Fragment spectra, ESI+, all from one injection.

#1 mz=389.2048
84.045; 29.0 C4H6NO+ | 84.082; 35.9 C5H10N+ | 86.096; 65.4 C5H12N+ | 102.056; 23.5 C4H8NO2+ | 129.103; 28.0 C6H13N2O+ | 130.087; 21.9 C6H12NO2+ | 132.102; 64.4 C6H14NO2+ | 195.080; 35.7 | 203.139; 22.1 C9H19N2O3+ | 212.132; 31.6 | 215.141; 35.1 C10H19N2O3+ | 230.141; 73.9 C11H20NO4+ | 243.137; 23.4 C11H19N2O4+ | 258.109; 27.7 C10H16N3O5+ | 307.170; 49.6 | 355.190; 74.4 | 371.193; 72.8 C16H27N4O6+ (H2O lost) | 372.173; 20.3 | 373.196; 61.4 | 387.229; 30.4 | 387.295; 100.0 | 389.206; 72.0 C16H29N4O7+ (precursor)
Result: Best ion formula, uncertain: C16H29N4O7+. RT 113 s.

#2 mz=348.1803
84.083; 27.4 C5H10N+ | 86.096; 34.7 C5H12N+ | 118.084; 37.0 | 120.082; 24.8 C8H10N+ | 126.093; 32.5 C7H12NO+ | 132.103; 33.6 C6H14NO2+ | 136.078; 39.8 C8H10NO+ | 173.131; 21.2 C8H17N2O2+ | 183.113; 25.0 C9H15N2O2+ | 189.089; 75.0 C7H13N2O4+ | 197.133; 25.7 | 211.147; 29.0 C11H19N2O2+ | 217.084; 90.2 C8H13N2O5+ | 229.122; 54.4 C10H17N2O4+ | 232.120; 38.7 C10H18NO5+ | 247.131; 26.1 C10H19N2O5+ | 301.178; 21.5 | 329.179; 34.3 | 332.129; 22.1 | 346.197; 100.0 | 346.234; 22.1 | 348.184; 86.5
Result: C14H26N3O7+; most likely C14H25N3O7 as [M+H]+. No structure assigned. RT 112 s.

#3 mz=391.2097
86.096; 15.5 C5H12N+ | 116.071; 12.5 C5H10NO2+ | 120.082; 12.7 C8H10N+ | 129.104; 14.4 C6H13N2O+ | 132.103; 22.8 C6H14NO2+ | 143.119; 10.5 C7H15N2O+ | 212.135; 14.9 | 230.141; 87.0 C11H20NO4+ | 243.136; 11.3 C11H19N2O4+ | 258.106; 10.5 | 307.168; 16.5 C16H23N2O4+ (CH8O4 lost) | 309.183; 21.9 C16H25N2O4+ (CH6O4 lost) | 339.157; 10.9 C16H23N2O6+ (CH8O2 lost) | 355.187; 44.0 C17H27N2O6+ (2 H2O lost) | 356.190; 10.4 | 357.206; 18.8 | 371.195; 14.2 | 372.181; 10.5 | 373.198; 51.8 C17H29N2O7+ (H2O lost) | 374.202; 12.5 | 389.205; 29.8 | 391.210; 100.0 C17H31N2O8+ (precursor)
Result: C17H31N2O8+; most likely C17H30N2O8 as [M+H]+. No structure assigned. Likely class: Carboxylic acids and derivatives. A better scan would help confirm this. RT 117 s.
Chance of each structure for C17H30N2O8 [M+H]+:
  CC(C)CC(NCC(=O)C(O)C(O)C(O)CO)C(=O)N1CCCC1C(=O)O (in silico) 0.14
  something else 0.86

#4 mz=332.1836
86.096; 94.7 C5H12N+ | 102.055; 17.0 C4H8NO2+ | 118.088; 19.4 C5H12NO2+ | 132.102; 52.1 C6H14NO2+ | 155.087; 29.8 C12H11+ | 173.095; 49.0 C7H13N2O3+ | 175.086; 19.6 C10H11N2O+ | 185.167; 40.1 C10H21N2O+ | 186.126; 20.1 | 197.130; 32.1 C10H17N2O2+ | 201.089; 93.9 C8H13N2O4+ | 202.091; 16.4 | 203.112; 17.4 | 203.140; 44.8 C9H19N2O3+ | 213.160; 42.5 C11H21N2O2+ | 214.120; 25.7 C9H16N3O3+ | 217.120; 75.6 C9H17N2O4+ | 221.093; 53.6 C11H13N2O3+ | 243.137; 29.2 C11H19N2O4+ (C3H7NO2 lost) | 317.115; 18.9 | 330.204; 100.0 | 332.182; 70.5 C14H26N3O6+ (precursor)
Result: C14H26N3O6+; most likely C14H25N3O6 as [M+H]+. No structure assigned. RT 113 s.
Chance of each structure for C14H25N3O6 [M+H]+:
  Glu-Ala-Leu, CC(C)CC(NC(=O)C(C)NC(=O)C(N)CCC(=O)O)C(=O)O 0.07
  Glu-Ala-Ile, CCC(C)C(NC(=O)C(C)NC(=O)C(N)CCC(=O)O)C(=O)O 0.04
  something else 0.89

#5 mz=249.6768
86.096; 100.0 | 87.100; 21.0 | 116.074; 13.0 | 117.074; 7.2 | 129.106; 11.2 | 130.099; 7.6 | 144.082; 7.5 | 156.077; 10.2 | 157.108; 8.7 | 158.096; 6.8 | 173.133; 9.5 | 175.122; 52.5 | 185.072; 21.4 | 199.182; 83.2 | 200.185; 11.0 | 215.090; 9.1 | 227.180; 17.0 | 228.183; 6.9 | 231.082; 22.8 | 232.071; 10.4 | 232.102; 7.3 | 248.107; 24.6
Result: Not annotated. RT 116 s.

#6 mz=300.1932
84.081; 16.4 C5H10N+ | 86.096; 35.8 C5H12N+ | 98.059; 11.8 C5H8NO+ | 110.070; 17.6 C5H8N3+ | 114.056; 12.3 C5H8NO2+ | 116.072; 26.8 C5H10NO2+ | 129.102; 26.9 C6H13N2O+ | 136.063; 91.0 C4H10NO4+ | 137.066; 11.8 | 142.085; 10.8 C7H12NO2+ | 153.105; 11.3 C8H13N2O+ | 185.165; 20.5 C10H21N2O+ | 187.109; 89.5 C8H15N2O3+ | 188.108; 10.5 C12H14NO+ | 213.161; 18.2 C11H21N2O2+ (C3H5NO2 lost) | 226.065; 10.7 | 229.155; 20.2 C11H21N2O3+ (C3H5NO lost) | 253.137; 19.9 | 269.155; 12.3 | 292.163; 14.3 | 298.100; 23.0 | 300.192; 100.0 C14H26N3O4+ (precursor)
Result: C14H26N3O4+; most likely C14H25N3O4 as [M+H]+. No structure assigned. A better scan would help confirm this. RT 114 s.
Chance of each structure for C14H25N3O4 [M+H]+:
  Ala-Pro-Ile, CCC(C)C(NC(=O)C1CCCN1C(=O)C(C)N)C(=O)O 0.22
  Ala-Pro-Leu, CC(C)CC(NC(=O)C1CCCN1C(=O)C(C)N)C(=O)O 0.10
  something else 0.68

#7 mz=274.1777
84.044; 15.3 C4H6NO+ | 84.081; 27.5 C5H10N+ | 86.098; 42.1 C5H12N+ | 114.094; 18.9 | 115.087; 12.3 C5H11N2O+ | 118.084; 12.3 | 120.083; 17.4 | 129.104; 100.0 C6H13N2O+ | 130.107; 20.2 | 132.103; 24.5 C6H14NO2+ | 133.033; 15.7 | 133.106; 11.2 | 136.076; 25.2 C8H10NO+ | 143.084; 21.5 C11H11+ | 143.119; 12.7 C7H15N2O+ | 150.055; 13.8 C8H8NO2+ | 157.098; 41.7 C7H13N2O2+ | 158.113; 17.8 | 170.147; 11.4 | 175.110; 25.4 C7H15N2O3+ (C5H9NO lost) | 203.141; 27.3 C9H19N2O3+ (C3H5NO lost) | 259.111; 12.3
Result: C12H24N3O4+; most likely C12H23N3O4 as [M+H]+. No structure assigned. A better scan would help confirm this. RT 112 s.
Chance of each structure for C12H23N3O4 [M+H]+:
  Ala-Ala-Leu, CC(C)CC(NC(=O)C(C)NC(=O)C(C)N)C(=O)O 0.31
  Ala-Ala-Ile, CCC(C)C(NC(=O)C(C)NC(=O)C(C)N)C(=O)O 0.06
  something else 0.63

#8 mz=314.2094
84.043; 6.2 | 86.095; 21.6 C5H12N+ | 110.071; 10.1 C5H8N3+ | 116.071; 23.7 C5H10NO2+ | 120.085; 6.7 | 129.105; 12.8 | 136.076; 13.8 C8H10NO+ | 145.075; 6.9 | 156.080; 12.3 C11H10N+ | 157.101; 9.4 C12H13+ | 197.131; 15.7 C10H17N2O2+ | 203.106; 9.5 | 215.143; 43.7 | 216.153; 7.1 C13H18N3+ (C2H10O4 lost) | 229.160; 14.7 | 231.120; 6.1 | 265.148; 7.2 | 265.250; 8.6 | 276.124; 10.8 | 294.141; 9.5 | 312.194; 8.2 | 314.210; 100.0 C15H28N3O4+ (precursor)
Result: The ion is C15H28N3O4+. A better scan would help confirm this. RT 117 s.

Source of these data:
Organism: Mus musculus
Acquired on: maXis
Preparation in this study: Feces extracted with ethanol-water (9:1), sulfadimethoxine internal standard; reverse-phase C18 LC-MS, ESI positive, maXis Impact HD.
Antibiotics: none
Treatment: high-fat diet
Genotype: Cd8a knockout
Extract: ethanol-water (9:1)
Strain: C57Bl/6
Time: 11 months
Method: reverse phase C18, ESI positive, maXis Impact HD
Material: feces
Health: NASH, HCC, CD8KO
Project: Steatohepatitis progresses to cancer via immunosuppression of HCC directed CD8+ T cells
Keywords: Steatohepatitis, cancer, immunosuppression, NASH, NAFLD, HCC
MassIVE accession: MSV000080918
